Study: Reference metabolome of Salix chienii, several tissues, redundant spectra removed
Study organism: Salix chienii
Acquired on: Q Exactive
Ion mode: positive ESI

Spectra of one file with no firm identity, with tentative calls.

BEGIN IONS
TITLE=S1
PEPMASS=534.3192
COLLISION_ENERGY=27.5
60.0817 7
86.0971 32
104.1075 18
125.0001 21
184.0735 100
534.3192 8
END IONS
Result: Likely the lipid PC 18:2 (C26H48NO8P, [M+H]+). Estimated probability 0.72.
Peak assignments: 60.0817 = C3H10N+; 86.0971 = C5H12N+; 104.1075 = C5H14NO+; 125.0001 = C2H6O4P+; 184.0735 = C5H15NO4P+; 534.3192 = C26H49NO8P+ precursor

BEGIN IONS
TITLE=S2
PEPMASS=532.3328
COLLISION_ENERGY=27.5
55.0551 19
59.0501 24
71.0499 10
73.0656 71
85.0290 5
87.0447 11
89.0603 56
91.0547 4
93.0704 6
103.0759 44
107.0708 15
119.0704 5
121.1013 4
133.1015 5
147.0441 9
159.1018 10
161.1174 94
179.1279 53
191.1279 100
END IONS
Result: By mass alone: 161.1174 C8H17O3+, 159.1018 C8H15O3+, 133.1015 C10H13+, 107.0708 C4H11O3+, 103.0759 C5H11O2+, 93.0704 C7H9+, 89.0603 C4H9O2+, 87.0447 C4H7O2+, 85.0290 C4H5O2+, 73.0656 C4H9O+, 71.0499 C4H7O+, 55.0551 C4H7+. Possible markers: 89.0603 (polyethylene glycol unit). Ranked ion formulas (unconfirmed): C23H50NO12+ 0.39. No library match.

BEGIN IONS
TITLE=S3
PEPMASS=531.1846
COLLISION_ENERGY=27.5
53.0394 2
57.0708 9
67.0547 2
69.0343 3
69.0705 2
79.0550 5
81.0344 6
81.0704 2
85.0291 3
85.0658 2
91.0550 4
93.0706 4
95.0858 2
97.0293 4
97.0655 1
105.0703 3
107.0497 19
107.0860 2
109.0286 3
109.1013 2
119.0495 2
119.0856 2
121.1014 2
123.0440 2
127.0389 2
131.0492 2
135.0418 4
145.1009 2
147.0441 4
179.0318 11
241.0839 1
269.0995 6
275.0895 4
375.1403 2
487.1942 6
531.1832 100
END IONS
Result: Tentative composition C25H32NaO11+. Estimated probability 0.71.
Peak assignments: 53.0394 = C4H5+; 57.0708 = C4H9+; 67.0547 = C5H7+; 69.0343 = C4H5O+; 69.0705 = C5H9+; 79.0550 = C6H7+; 81.0344 = C5H5O+; 81.0704 = C6H9+; 85.0291 = C4H5O2+; 85.0658 = C5H9O+; 91.0550 = C7H7+; 93.0706 = C7H9+; 95.0858 = C7H11+; 97.0293 = C5H5O2+; 97.0655 = C6H9O+; 105.0703 = C8H9+; 107.0497 = C7H7O+; 107.0860 = C8H11+; 109.0286 = C6H5O2+; 109.1013 = C8H13+; 119.0495 = C8H7O+; 119.0856 = C9H11+; 121.1014 = C9H13+; 123.0440 = C7H7O2+; 127.0389 = C6H7O3+; 131.0492 = C9H7O+; 135.0418 = C6H8NaO2+; 145.1009 = C11H13+; 147.0441 = C9H7O2+; 179.0318 = C7H8NaO4+; 241.0839 = C13H14NaO3+; 269.0995 = C11H18NaO6+; 275.0895 = C13H16NaO5+; 487.1942 = C24H32NaO9+ loss of CO2; 531.1832 = C25H32NaO11+ precursor

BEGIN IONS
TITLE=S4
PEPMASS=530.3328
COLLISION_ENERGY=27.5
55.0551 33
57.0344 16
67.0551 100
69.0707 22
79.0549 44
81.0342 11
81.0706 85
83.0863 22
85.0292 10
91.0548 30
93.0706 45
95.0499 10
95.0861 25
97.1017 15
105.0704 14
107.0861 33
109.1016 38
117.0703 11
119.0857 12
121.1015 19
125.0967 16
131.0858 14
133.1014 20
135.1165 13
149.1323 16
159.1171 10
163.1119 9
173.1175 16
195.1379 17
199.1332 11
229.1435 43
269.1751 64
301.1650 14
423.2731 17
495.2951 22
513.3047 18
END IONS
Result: C27H48NO9+; most likely C27H44O9 as [M+NH4]+. No structure assigned. Estimated probability 0.81.
Peak assignments: 55.0551 = C4H7+; 57.0344 = C3H5O+; 67.0551 = C5H7+; 69.0707 = C5H9+; 79.0549 = C6H7+; 81.0342 = C5H5O+; 81.0706 = C6H9+; 83.0863 = C6H11+; 85.0292 = C4H5O2+; 91.0548 = C7H7+; 93.0706 = C7H9+; 95.0499 = C6H7O+; 95.0861 = C7H11+; 97.1017 = C7H13+; 105.0704 = C8H9+; 107.0861 = C8H11+; 109.1016 = C8H13+; 117.0703 = C9H9+; 119.0857 = C9H11+; 121.1015 = C9H13+; 125.0967 = C8H13O+; 131.0858 = C10H11+; 133.1014 = C10H13+; 135.1165 = C10H15+; 149.1323 = C11H17+; 159.1171 = C12H15+; 163.1119 = C11H15O+; 173.1175 = C9H17O3+; 195.1379 = C12H19O2+; 199.1332 = C11H19O3+; 229.1435 = C12H21O4+; 269.1751 = C15H25O4+; 301.1650 = C15H25O6+; 423.2731 = C24H39O6+ loss of C3H9NO3; 495.2951 = C27H43O8+ loss of H2O + NH3; 513.3047 = C27H45O9+ loss of NH3

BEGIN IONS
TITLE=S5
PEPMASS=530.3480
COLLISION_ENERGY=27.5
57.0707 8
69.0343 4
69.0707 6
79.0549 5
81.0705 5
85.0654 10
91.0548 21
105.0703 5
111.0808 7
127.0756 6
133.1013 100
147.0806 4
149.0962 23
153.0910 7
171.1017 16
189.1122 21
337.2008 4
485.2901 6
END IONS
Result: C31H48NO6+; most likely C31H44O6 as [M+NH4]+. No structure assigned. Class: Benzene and substituted derivatives. Estimated probability 0.90.
Peak assignments: 57.0707 = C4H9+; 69.0343 = C4H5O+; 69.0707 = C5H9+; 79.0549 = C6H7+; 81.0705 = C6H9+; 85.0654 = C5H9O+; 91.0548 = C7H7+; 105.0703 = C8H9+; 111.0808 = C7H11O+; 127.0756 = C7H11O2+; 133.1013 = C10H13+; 147.0806 = C10H11O+; 149.0962 = C10H13O+; 153.0910 = C9H13O2+; 171.1017 = C9H15O3+; 189.1122 = C9H17O4+; 337.2008 = C19H29O5+ loss of C12H19NO; 485.2901 = C29H41O6+ loss of C2H7N

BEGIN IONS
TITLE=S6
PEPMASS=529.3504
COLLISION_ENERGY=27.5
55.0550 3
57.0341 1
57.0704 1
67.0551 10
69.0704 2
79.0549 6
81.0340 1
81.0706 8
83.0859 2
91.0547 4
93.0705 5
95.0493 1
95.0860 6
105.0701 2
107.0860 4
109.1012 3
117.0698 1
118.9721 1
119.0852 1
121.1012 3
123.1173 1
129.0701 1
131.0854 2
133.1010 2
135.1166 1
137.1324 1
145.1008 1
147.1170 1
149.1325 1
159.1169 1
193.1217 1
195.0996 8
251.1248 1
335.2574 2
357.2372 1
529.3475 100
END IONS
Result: By mass alone: 159.1169 C12H15+, 149.1325 C11H17+, 147.1170 C11H15+, 145.1008 C11H13+, 137.1324 C10H17+, 135.1166 C10H15+, 133.1010 C10H13+, 131.0854 C10H11+, 129.0701 C10H9+, 123.1173 C9H15+, 121.1012 C9H13+, 119.0852 C9H11+, 117.0698 C9H9+, 109.1012 C8H13+, 107.0860 C8H11+, 105.0701 C8H9+, 95.0860 C7H11+, 95.0493 C6H7O+, 93.0705 C7H9+, 91.0547 C7H7+, 83.0859 C6H11+, 81.0706 C6H9+, 81.0340 C5H5O+, 79.0549 C6H7+, 69.0704 C5H9+, 67.0551 C5H7+, 57.0704 C4H9+, 57.0341 C3H5O+, 55.0550 C4H7+. Possible markers: 91.0547 (benzyl or tropylium). Ranked ion formulas (unconfirmed): C30H50NaO6+ 0.11. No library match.

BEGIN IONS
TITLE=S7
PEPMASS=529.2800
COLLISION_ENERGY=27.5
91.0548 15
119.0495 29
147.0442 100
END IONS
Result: Tentative composition C30H41O8+. Estimated probability 0.80.
Peak assignments: 91.0548 = C7H7+; 119.0495 = C8H7O+; 147.0442 = C9H7O2+

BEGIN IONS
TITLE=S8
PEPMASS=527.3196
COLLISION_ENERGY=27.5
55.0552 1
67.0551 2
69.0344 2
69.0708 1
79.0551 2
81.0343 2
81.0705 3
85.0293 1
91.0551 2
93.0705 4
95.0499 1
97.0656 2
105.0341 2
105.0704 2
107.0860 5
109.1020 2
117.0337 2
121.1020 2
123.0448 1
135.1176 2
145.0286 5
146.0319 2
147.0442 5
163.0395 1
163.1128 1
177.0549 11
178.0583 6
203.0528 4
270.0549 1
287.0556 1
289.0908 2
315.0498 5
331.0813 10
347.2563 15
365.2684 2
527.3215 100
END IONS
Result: Losses from the precursor: C6H10O5 to 365.2684, C6H12O6 to 347.2563. By mass alone: 163.1128 C11H15O+, 135.1176 C10H15+, 123.0448 C7H7O2+, 121.1020 C9H13+, 109.1020 C8H13+, 107.0860 C8H11+, 105.0704 C8H9+, 97.0656 C6H9O+, 95.0499 C6H7O+, 93.0705 C7H9+, 91.0551 C7H7+, 85.0293 C4H5O2+, 81.0705 C6H9+, 81.0343 C5H5O+, 79.0551 C6H7+, 69.0708 C5H9+, 67.0551 C5H7+. No confident formula. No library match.

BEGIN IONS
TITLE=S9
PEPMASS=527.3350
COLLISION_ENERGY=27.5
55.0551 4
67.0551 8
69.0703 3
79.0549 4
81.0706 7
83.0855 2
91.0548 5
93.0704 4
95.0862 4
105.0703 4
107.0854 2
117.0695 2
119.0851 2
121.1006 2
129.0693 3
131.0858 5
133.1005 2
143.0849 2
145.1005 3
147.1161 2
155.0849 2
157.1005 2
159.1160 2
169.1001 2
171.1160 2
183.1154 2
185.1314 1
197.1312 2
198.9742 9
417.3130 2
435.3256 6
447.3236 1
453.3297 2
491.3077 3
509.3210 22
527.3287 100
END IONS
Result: By mass alone: 131.0858 C10H11+, 119.0851 C9H11+, 117.0695 C9H9+, 107.0854 C8H11+, 105.0703 C8H9+, 95.0862 C7H11+, 93.0704 C7H9+, 91.0548 C7H7+, 83.0855 C6H11+, 81.0706 C6H9+, 79.0549 C6H7+, 69.0703 C5H9+, 67.0551 C5H7+. Possible markers: 91.0548 (benzyl or tropylium). No confident formula. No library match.

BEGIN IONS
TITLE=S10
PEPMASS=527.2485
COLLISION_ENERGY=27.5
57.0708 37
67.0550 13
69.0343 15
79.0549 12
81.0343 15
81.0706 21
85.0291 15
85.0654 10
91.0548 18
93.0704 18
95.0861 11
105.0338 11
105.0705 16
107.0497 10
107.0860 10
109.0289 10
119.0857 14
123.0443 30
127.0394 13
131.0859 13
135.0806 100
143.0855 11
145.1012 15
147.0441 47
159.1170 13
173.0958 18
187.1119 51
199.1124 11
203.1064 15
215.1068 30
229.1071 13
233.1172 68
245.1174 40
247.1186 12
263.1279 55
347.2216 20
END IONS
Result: Tentative composition C26H39O11+. Estimated probability 0.84.
Peak assignments: 57.0708 = C4H9+; 67.0550 = C5H7+; 69.0343 = C4H5O+; 79.0549 = C6H7+; 81.0343 = C5H5O+; 81.0706 = C6H9+; 85.0291 = C4H5O2+; 85.0654 = C5H9O+; 91.0548 = C7H7+; 93.0704 = C7H9+; 95.0861 = C7H11+; 105.0338 = C7H5O+; 105.0705 = C8H9+; 107.0497 = C7H7O+; 107.0860 = C8H11+; 109.0289 = C6H5O2+; 119.0857 = C9H11+; 123.0443 = C7H7O2+; 127.0394 = C6H7O3+; 131.0859 = C10H11+; 135.0806 = C9H11O+; 143.0855 = C11H11+; 145.1012 = C11H13+; 147.0441 = C9H7O2+; 159.1170 = C12H15+; 173.0958 = C12H13O+; 187.1119 = C13H15O+; 199.1124 = C14H15O+; 203.1064 = C13H15O2+; 215.1068 = C14H15O2+; 229.1071 = C11H17O5+; 233.1172 = C14H17O3+; 245.1174 = C15H17O3+; 247.1186 = C11H19O6+; 263.1279 = C15H19O4+; 347.2216 = C21H31O4+ loss of C5H8O7

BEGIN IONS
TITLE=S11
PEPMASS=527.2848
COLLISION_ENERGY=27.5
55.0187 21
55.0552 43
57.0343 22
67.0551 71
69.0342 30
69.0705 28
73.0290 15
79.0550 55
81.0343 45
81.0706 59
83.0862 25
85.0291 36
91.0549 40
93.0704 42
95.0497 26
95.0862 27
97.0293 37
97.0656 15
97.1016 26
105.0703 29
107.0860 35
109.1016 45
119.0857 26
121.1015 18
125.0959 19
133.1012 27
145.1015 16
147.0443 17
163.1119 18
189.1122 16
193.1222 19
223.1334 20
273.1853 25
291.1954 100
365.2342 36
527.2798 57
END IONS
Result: Losses from the precursor: C6H10O5 to 365.2342. Ranked ion formulas (unconfirmed): C27H43O10+ 0.80. The first would be C27H42O10 as [M+H]+. Under C27H43O10+: main product ions: 365.2342 C21H33O5+, 291.1954 C18H27O3+, 273.1853 C18H25O2+, 223.1334 C13H19O3+, 193.1222 C12H17O2+, 189.1122 C9H17O4+, 163.1119 C11H15O+, 147.0443 C9H7O2+, 145.1015 C11H13+, 133.1012 C10H13+, 125.0959 C8H13O+, 121.1015 C9H13+, 119.0857 C9H11+, 109.1016 C8H13+, 107.0860 C8H11+, 105.0703 C8H9+, 97.1016 C7H13+, 97.0656 C6H9O+, 97.0293 C5H5O2+, 95.0862 C7H11+, 95.0497 C6H7O+, 93.0704 C7H9+, 91.0549 C7H7+, 85.0291 C4H5O2+, 83.0862 C6H11+, 81.0706 C6H9+, 81.0343 C5H5O+, 79.0550 C6H7+, 73.0290 C3H5O2+, 69.0705 C5H9+, 69.0342 C4H5O+, 67.0551 C5H7+, 57.0343 C3H5O+, 55.0552 C4H7+, 55.0187 C3H3O+. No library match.

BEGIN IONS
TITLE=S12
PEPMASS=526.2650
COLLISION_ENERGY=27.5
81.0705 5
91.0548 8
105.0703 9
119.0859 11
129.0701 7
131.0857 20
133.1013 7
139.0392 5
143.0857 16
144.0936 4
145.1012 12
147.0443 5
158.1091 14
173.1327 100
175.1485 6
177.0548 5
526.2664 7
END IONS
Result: Tentative composition C26H40NO10+. This spectrum alone may not be enough to confirm it. Estimated probability 0.61.
Peak assignments: 81.0705 = C6H9+; 91.0548 = C7H7+; 105.0703 = C8H9+; 119.0859 = C9H11+; 129.0701 = C10H9+; 131.0857 = C10H11+; 133.1013 = C10H13+; 139.0392 = C7H7O3+; 143.0857 = C11H11+; 145.1012 = C11H13+; 147.0443 = C9H7O2+; 158.1091 = C12H14+•; 173.1327 = C13H17+; 175.1485 = C13H19+; 177.0548 = C10H9O3+; 526.2664 = C26H40NO10+ precursor

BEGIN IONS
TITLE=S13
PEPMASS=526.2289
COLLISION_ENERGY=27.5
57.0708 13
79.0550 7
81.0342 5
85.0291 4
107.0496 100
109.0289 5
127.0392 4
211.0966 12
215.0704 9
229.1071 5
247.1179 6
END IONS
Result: C25H36NO11+; most likely C25H32O11 as [M+NH4]+. No structure assigned. Estimated probability 0.76.
Peak assignments: 57.0708 = C4H9+; 79.0550 = C6H7+; 81.0342 = C5H5O+; 85.0291 = C4H5O2+; 107.0496 = C7H7O+; 109.0289 = C6H5O2+; 127.0392 = C6H7O3+; 211.0966 = C11H15O4+; 215.0704 = C13H11O3+; 229.1071 = C11H17O5+; 247.1179 = C11H19O6+

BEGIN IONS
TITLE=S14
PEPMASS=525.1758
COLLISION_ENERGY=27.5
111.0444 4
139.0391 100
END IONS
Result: Tentative composition C28H29O10+. Estimated probability 0.78.
Peak assignments: 111.0444 = C6H7O2+; 139.0391 = C7H7O3+

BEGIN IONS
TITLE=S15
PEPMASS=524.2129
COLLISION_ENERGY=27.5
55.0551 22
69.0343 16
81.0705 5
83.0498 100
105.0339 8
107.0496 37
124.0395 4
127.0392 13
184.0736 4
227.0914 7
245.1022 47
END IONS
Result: Tentative composition C25H34NO11+. Estimated probability 0.89.
Peak assignments: 55.0551 = C4H7+; 69.0343 = C4H5O+; 81.0705 = C6H9+; 83.0498 = C5H7O+; 105.0339 = C7H5O+; 107.0496 = C7H7O+; 127.0392 = C6H7O3+; 227.0914 = C11H15O5+; 245.1022 = C11H17O6+

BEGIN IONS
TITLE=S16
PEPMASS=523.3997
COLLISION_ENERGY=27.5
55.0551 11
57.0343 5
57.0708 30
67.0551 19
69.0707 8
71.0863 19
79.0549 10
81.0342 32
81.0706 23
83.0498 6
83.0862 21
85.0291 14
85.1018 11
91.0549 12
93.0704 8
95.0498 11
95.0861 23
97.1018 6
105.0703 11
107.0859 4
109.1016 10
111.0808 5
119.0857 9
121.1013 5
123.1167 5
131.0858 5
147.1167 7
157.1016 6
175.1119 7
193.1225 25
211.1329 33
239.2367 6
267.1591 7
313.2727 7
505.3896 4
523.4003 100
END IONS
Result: Tentative composition C31H55O6+. Estimated probability 0.81.
Peak assignments: 55.0551 = C4H7+; 57.0343 = C3H5O+; 57.0708 = C4H9+; 67.0551 = C5H7+; 69.0707 = C5H9+; 71.0863 = C5H11+; 79.0549 = C6H7+; 81.0342 = C5H5O+; 81.0706 = C6H9+; 83.0498 = C5H7O+; 83.0862 = C6H11+; 85.0291 = C4H5O2+; 85.1018 = C6H13+; 91.0549 = C7H7+; 93.0704 = C7H9+; 95.0498 = C6H7O+; 95.0861 = C7H11+; 97.1018 = C7H13+; 105.0703 = C8H9+; 107.0859 = C8H11+; 109.1016 = C8H13+; 111.0808 = C7H11O+; 119.0857 = C9H11+; 121.1013 = C9H13+; 123.1167 = C9H15+; 131.0858 = C10H11+; 147.1167 = C11H15+; 157.1016 = C12H13+; 175.1119 = C12H15O+; 193.1225 = C12H17O2+; 211.1329 = C12H19O3+; 239.2367 = C16H31O+; 267.1591 = C15H23O4+; 505.3896 = C31H53O5+ loss of H2O; 523.4003 = C31H55O6+ precursor
